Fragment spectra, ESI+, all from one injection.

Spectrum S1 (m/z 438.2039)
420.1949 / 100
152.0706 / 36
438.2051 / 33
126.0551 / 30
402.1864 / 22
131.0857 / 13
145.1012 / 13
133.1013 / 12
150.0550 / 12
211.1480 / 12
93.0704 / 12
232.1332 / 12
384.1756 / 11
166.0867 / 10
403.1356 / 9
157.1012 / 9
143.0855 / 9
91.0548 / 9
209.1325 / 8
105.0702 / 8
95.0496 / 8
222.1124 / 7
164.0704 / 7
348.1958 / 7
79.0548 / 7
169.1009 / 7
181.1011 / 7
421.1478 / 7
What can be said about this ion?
Neutral losses: H2O to 420.1949. By mass alone: 157.1012 C12H13+, 152.0706 C8H10NO2+, 150.0550 C8H8NO2+, 145.1012 C11H13+, 143.0855 C11H11+, 133.1013 C10H13+, 131.0857 C10H11+, 126.0551 C6H8NO2+, 105.0702 C8H9+, 95.0496 C6H7O+, 93.0704 C7H9+, 91.0548 C7H7+, 79.0548 C6H7+. Ranked ion formulas (unconfirmed): C27H29NNaO3+, score 0.10; C23H33ClNO5+, score 0.08. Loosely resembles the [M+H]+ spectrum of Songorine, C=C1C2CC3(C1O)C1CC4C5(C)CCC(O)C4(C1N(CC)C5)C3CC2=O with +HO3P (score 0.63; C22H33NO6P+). RT 4.3 min.

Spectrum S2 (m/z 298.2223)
89.0603 / 100 C4H9O2+
103.0758 / 74 C5H11O2+
104.0711 / 57 C4H10NO2+
147.1017 / 46 C7H15O3+
281.1959 / 44 C13H29O6+ (loss of NH3)
252.1231 / 33
127.0756 / 30 C7H11O2+
230.1388 / 22
87.0447 / 21 C4H7O2+
280.1182 / 20
161.1174 / 17 C8H17O3+
85.0654 / 17 C5H9O+
109.0652 / 14 C7H9O+
81.0705 / 11 C6H9+
281.1384 / 10
172.1333 / 10
236.2375 / 10
280.1549 / 10
192.1013 / 10
234.1122 / 9
86.0606 / 9 C4H8NO+
263.1276 / 9
205.1432 / 8 C10H21O4+ (loss of C3H11NO2)
101.0602 / 8 C5H9O2+
116.0710 / 7 C5H10NO2+
117.0913 / 7 C6H13O2+
281.1013 / 6
262.1091 / 6
What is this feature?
Ion formula probably C13H32NO6+. Confidence 0.78. RT 4.4 min.

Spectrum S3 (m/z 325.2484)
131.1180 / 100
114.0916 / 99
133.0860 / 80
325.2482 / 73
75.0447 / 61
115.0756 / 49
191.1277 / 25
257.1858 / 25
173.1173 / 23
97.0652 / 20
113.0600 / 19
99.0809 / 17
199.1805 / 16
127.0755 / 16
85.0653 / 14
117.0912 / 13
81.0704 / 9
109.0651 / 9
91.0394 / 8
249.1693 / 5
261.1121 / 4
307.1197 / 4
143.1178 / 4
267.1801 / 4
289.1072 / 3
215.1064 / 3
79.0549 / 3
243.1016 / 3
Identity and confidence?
Neutral losses: C5H8 to 257.1858. Ranked ion formulas (unconfirmed): C18H33N2O3+, score 0.62. Top candidate: [M+H]+ of C18H32N2O3. Assuming C18H33N2O3+: peaks explained: 257.1858 C13H25N2O3+, 199.1805 C11H23N2O+, 173.1173 C9H17O3+, 143.1178 C7H15N2O+, 131.1180 C6H15N2O+, 127.0755 C7H11O2+, 117.0912 C6H13O2+, 115.0756 C6H11O2+, 114.0916 C6H12NO+, 113.0600 C6H9O2+, 109.0651 C7H9O+, 99.0809 C6H11O+, 97.0652 C6H9O+, 91.0394 C3H7O3+, 85.0653 C5H9O+, 81.0704 C6H9+, 75.0447 C3H7O2+. RT 4.4 min.

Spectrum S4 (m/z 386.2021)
117.0550 / 100 C5H9O3+
103.0394 / 34 C4H7O3+
351.1440 / 30
333.1335 / 20
87.0446 / 19 C4H7O2+
305.1384 / 17
287.1279 / 14
351.1066 / 13
127.0756 / 13 C7H11O2+
89.0603 / 13 C4H9O2+
133.0861 / 12 C6H13O3+
161.0810 / 12 C7H13O4+
369.1559 / 11
305.1021 / 9
315.1227 / 9
103.0758 / 8 C5H11O2+
323.1123 / 8
323.1493 / 8
369.1161 / 7
113.0601 / 7 C6H9O2+
259.1331 / 7
333.0966 / 7
287.0917 / 6
241.1221 / 5
291.1229 / 5
259.0973 / 5
245.1168 / 5
277.1075 / 5
Identity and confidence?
Tentatively COC(=O)COCCOCCOCCOCCOCCOCC(=O)O or a related isomer (C15H28O10, [M+NH4]+). Confidence 0.51. RT 4.3 min.
Chance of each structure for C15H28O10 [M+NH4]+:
  25% COC(=O)COCCOCCOCCOCCOCCOCC(=O)O
  75% something else

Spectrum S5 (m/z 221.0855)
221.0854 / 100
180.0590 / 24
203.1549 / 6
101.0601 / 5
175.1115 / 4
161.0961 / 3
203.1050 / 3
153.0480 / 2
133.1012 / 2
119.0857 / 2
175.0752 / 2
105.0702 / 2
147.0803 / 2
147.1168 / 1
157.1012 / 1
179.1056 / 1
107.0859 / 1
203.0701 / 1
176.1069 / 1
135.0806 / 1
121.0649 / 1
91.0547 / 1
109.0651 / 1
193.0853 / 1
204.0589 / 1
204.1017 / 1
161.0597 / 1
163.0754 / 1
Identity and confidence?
By mass alone: 157.1012 C12H13+, 133.1012 C10H13+, 119.0857 C9H11+, 107.0859 C8H11+, 105.0702 C8H9+, 101.0601 C5H9O2+. RT 4.4 min.

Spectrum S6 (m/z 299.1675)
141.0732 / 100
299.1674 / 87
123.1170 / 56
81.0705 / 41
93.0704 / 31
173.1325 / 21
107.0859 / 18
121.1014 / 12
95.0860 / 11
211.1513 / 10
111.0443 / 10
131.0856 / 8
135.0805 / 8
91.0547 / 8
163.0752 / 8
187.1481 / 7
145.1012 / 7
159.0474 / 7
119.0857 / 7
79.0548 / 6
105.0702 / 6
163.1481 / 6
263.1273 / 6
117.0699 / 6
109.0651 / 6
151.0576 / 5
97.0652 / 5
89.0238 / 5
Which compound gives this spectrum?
Ranked ion formulas (unconfirmed): C16H27O3S+, score 0.84. Assuming C16H27O3S+: fragment formulas: 211.1513 C13H23S+, 187.1481 C14H19+, 173.1325 C13H17+, 163.1481 C12H19+, 163.0752 C10H11O2+, 159.0474 C7H11O2S+, 151.0576 C9H11S+, 145.1012 C11H13+, 141.0732 C8H13S+, 135.0805 C9H11O+, 131.0856 C10H11+, 123.1170 C9H15+, 119.0857 C9H11+, 117.0699 C9H9+, 111.0443 C6H7O2+, 109.0651 C7H9O+, 107.0859 C8H11+, 105.0702 C8H9+, 97.0652 C6H9O+, 95.0860 C7H11+, 93.0704 C7H9+, 91.0547 C7H7+, 89.0238 C3H5O3+, 81.0705 C6H9+, 79.0548 C6H7+. RT 4.4 min.

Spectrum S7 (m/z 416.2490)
117.0549 / 100 C5H9O3+
89.0602 / 33 C4H9O2+
133.0860 / 25 C6H13O3+
161.0808 / 12 C7H13O4+
399.2217 / 9
177.1121 / 8 C8H17O4+
87.0446 / 4
103.0394 / 4
416.2436 / 3
103.0757 / 3
Which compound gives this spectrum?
Tentatively COC(=O)COCCOCCOCCOCCOCCOCCOCCO or a related isomer (C17H34O10, [M+NH4]+). Confidence 0.52. RT 4.4 min.
Chance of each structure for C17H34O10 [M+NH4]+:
  38% COC(=O)COCCOCCOCCOCCOCCOCCOCCO
  62% something else

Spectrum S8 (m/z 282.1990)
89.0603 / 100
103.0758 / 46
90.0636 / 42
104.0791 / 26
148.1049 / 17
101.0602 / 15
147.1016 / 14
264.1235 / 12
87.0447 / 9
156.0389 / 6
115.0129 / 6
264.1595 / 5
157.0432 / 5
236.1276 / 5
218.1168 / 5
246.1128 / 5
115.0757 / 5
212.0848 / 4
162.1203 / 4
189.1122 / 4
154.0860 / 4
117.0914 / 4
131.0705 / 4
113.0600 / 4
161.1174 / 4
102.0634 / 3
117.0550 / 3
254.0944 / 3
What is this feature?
Likely formula C13H28O6 ([M+H]+, ion C13H29O6+). What was isolated is the M+1 isotope of that ion. Confidence 0.70. RT 4.3 min.

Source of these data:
Study organism: Bacillariophyta
MS platform: Q Exactive
Preparation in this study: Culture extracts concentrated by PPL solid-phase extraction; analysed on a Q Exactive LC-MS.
Extract: PPL solid-phase extraction
Dataset: Non-targeted metabolomics of diatom culture extracts
Repository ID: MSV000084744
